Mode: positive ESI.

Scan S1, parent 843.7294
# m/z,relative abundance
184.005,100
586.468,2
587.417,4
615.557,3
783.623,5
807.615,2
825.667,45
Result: Best ion formula, uncertain: C49H100N2O6P+. This scan alone may not settle the call. tR 1504 s.

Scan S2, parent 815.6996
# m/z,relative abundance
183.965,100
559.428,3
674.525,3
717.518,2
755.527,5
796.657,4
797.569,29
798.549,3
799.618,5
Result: Best ion formula, uncertain: C47H96N2O6P+. This scan alone may not settle the call. tR 1491 s.

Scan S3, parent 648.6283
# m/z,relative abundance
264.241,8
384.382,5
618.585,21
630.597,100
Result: Reads as inorganic or metal-containing ion. (p = 0.80). tR 1493 s.

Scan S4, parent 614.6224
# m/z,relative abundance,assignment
264.268,100,C18H34N+
614.623,17,C42H80NO+ (precursor)
Result: Probably Cer 42:1;O2, C42H83NO3, as [M+H-2H2O]+. (p = 0.88). tR 1515 s.

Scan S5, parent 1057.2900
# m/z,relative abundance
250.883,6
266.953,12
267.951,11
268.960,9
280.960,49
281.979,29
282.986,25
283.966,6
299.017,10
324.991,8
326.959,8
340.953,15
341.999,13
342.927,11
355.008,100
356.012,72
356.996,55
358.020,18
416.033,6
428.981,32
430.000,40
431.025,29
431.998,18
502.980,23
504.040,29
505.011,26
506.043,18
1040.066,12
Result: Reads as siloxane background ion. This scan alone may not settle the call. (p = 0.93). tR 1496 s.

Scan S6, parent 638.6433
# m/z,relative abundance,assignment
95.085,2,
266.284,16,C18H36N+
270.279,2,
284.295,33,C18H38NO+
302.305,8,C18H40NO2+
354.373,15,C23H48NO+
602.624,6,C41H80NO+ (loss of 2 H2O)
620.634,100,C41H82NO2+ (loss of H2O)
Result: Probably Cer 41:0;O2, C41H83NO3, as [M+H]+. (p = 0.82). tR 1507 s.

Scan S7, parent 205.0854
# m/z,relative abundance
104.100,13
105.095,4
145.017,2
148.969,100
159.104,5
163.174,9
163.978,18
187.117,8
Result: Best ion formula, uncertain: C12H13O3+. This scan alone may not settle the call. Much of the strong signal is not assigned to this ion. tR 1503 s.

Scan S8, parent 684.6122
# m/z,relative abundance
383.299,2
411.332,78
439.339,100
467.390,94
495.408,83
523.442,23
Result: Best ion formula, uncertain: C41H82NO6+. Much of the strong signal is not assigned to this ion. tR 1508 s.

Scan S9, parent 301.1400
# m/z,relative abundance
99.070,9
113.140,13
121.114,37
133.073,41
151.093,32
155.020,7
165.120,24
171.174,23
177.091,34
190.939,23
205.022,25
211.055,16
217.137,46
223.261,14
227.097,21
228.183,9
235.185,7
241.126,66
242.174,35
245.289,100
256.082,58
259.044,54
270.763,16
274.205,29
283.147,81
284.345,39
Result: The ion is C16H22NaO4+. This ion alone may not settle the call. tR 1513 s.

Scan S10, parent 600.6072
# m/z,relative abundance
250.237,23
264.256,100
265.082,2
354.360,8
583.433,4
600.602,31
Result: Best ion formula, uncertain: C41H78NO+. This scan alone may not settle the call. Much of the strong signal is not assigned to this ion. tR 1495 s.

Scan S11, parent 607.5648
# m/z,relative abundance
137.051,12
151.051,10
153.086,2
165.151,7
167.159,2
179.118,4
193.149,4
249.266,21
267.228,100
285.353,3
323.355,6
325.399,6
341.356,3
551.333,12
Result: The ion is C39H75O4+. This scan alone may not settle the call. tR 1497 s.

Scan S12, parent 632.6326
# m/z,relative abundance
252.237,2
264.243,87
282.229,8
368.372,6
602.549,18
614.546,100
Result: The ion is C42H82NO2+. This scan alone may not settle the call. Much of the strong signal is not assigned to this ion. tR 1518 s.

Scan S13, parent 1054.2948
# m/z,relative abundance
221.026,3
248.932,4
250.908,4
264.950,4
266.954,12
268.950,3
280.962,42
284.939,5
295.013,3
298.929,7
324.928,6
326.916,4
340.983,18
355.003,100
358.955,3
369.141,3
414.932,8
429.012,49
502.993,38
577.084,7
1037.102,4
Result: Reads as siloxane background ion. This scan alone may not settle the call. (p = 0.93). tR 1496 s.

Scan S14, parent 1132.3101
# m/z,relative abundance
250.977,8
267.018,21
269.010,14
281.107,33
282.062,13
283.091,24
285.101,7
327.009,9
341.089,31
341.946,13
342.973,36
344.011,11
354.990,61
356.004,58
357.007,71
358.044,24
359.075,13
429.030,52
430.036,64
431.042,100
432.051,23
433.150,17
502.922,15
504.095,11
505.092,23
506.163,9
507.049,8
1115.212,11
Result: Reads as siloxane background ion. This scan alone may not settle the call. (p = 0.93). tR 1523 s.

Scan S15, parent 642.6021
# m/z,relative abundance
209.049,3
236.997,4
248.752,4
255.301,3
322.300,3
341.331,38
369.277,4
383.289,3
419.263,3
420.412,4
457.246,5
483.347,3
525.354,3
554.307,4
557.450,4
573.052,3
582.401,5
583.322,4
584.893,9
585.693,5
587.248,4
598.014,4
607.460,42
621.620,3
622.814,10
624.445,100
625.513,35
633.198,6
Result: Best ion formula, uncertain: C39H80NO5+. tR 1504 s.

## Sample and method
Sample origin: Homo sapiens
Instrument: LTQ Velos ETD
Preparation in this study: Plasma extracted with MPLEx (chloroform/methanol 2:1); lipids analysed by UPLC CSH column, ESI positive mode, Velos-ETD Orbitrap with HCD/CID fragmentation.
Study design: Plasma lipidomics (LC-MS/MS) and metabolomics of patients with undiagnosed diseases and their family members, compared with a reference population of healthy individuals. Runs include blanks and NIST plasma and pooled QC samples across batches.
Method: LC-MS/MS lipidomics, positive mode
Material: blood plasma
Clinical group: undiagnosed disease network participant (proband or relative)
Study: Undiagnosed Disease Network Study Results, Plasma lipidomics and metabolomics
